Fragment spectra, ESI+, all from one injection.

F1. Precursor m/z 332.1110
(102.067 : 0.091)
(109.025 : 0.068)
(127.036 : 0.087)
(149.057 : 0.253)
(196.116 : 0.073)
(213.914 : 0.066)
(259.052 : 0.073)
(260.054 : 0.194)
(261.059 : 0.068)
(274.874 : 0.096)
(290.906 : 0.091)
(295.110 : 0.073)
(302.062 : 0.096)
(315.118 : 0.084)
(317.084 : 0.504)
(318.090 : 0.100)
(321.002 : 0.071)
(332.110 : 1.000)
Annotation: Best ion formula, uncertain: C17H18NO6+. A better scan would help confirm this. Eluted at 4.3 min.

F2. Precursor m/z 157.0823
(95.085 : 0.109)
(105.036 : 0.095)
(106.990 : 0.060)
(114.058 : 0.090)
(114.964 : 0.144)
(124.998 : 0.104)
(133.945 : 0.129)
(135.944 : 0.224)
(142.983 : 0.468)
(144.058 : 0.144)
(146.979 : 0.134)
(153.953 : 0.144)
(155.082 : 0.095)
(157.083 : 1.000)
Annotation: Best ion formula, uncertain: C6H14NaO3+. The call may need more than this one scan. Much of the strong signal is not assigned to this ion. Eluted at 4.9 min.

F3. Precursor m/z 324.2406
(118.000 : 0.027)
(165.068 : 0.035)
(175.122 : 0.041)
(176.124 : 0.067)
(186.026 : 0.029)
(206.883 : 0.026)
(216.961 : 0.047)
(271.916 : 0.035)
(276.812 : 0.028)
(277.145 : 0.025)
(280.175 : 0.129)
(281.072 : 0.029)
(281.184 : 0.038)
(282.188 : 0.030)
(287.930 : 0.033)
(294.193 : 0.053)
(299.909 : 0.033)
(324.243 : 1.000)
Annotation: Best ion formula, uncertain: C21H30N3+. A better scan would help confirm this. Eluted at 5.7 min.

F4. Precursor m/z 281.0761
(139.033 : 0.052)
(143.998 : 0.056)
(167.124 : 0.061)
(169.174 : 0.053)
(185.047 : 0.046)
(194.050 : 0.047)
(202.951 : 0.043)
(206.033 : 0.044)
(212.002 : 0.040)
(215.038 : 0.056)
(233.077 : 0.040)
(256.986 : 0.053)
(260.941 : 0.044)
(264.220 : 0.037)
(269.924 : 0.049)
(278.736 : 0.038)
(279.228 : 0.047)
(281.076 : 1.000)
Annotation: Best ion formula, uncertain: C15H14NaO4+. A better scan would help confirm this. Eluted at 5.8 min.

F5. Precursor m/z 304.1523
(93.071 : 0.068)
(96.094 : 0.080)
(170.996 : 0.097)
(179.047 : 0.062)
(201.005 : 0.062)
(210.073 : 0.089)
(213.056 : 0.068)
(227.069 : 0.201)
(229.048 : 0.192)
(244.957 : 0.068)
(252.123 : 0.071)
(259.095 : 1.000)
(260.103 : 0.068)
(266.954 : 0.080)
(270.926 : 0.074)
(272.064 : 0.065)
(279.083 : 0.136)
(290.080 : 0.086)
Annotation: Best ion formula, uncertain: C17H22NO4+. A better scan would help confirm this. Eluted at 5.8 min.
Peak formulas, by exact mass: 93.071: C7H9+ | 227.069: C14H11O3+ | 252.123: C13H18NO4+ | 259.095: C15H15O4+

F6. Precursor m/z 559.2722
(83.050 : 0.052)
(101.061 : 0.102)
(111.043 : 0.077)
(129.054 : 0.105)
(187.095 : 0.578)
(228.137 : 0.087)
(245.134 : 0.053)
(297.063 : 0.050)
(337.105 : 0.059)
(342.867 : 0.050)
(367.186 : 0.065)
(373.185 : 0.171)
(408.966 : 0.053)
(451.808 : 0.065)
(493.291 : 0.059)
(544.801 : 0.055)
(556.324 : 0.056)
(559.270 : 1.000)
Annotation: By mass alone: 101.061 C5H9O2+, 83.050 C5H7O+. Eluted at 6.7 min.

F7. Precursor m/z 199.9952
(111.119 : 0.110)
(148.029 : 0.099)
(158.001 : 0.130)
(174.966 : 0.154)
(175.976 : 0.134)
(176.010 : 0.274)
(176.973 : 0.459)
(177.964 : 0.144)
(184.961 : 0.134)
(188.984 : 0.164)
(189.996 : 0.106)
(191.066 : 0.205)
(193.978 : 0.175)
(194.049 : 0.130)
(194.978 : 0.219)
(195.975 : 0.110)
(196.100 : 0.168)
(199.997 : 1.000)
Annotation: Unassigned. Eluted at 7.9 min.

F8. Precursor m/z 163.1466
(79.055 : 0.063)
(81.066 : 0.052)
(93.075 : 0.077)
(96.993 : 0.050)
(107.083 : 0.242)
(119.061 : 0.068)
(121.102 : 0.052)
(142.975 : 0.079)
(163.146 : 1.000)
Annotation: Best ion formula, uncertain: C12H19+. A better scan would help confirm this. Eluted at 8.0 min.

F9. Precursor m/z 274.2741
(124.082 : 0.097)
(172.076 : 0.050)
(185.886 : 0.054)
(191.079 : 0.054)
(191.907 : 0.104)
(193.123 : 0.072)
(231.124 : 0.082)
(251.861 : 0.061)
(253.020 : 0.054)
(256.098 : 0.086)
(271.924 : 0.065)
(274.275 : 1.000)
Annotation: Best ion formula, uncertain: C16H36NO2+. Eluted at 12.7 min.

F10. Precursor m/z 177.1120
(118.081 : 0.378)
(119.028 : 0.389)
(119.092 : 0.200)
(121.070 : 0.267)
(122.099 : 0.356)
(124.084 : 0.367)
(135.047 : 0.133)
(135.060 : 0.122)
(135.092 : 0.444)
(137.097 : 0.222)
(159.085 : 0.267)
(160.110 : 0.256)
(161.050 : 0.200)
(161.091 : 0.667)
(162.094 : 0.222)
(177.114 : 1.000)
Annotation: No annotation. Eluted at 14.6 min.

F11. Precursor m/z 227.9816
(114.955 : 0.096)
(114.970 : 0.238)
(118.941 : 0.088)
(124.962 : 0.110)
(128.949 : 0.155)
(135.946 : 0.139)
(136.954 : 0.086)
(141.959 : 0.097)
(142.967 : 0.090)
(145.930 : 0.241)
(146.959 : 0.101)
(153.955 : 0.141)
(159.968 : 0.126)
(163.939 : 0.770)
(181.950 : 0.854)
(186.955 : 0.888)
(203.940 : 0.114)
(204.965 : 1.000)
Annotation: Reads as inorganic or metal-containing ion. Eluted at 14.9 min.

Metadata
Sample origin: Citrus sinensis
MS platform: maXis 4G
Study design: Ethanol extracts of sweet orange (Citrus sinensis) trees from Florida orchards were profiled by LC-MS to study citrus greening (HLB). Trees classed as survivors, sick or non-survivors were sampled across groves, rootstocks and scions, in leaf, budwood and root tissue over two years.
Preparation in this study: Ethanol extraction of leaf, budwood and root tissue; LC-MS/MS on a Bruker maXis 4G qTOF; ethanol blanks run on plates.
Disease rating: 3
Strain: Valencia scion
Setting: orchard grove
Material: Roots
Genotype: rootstock Swingle
Extract: ethanol
Study: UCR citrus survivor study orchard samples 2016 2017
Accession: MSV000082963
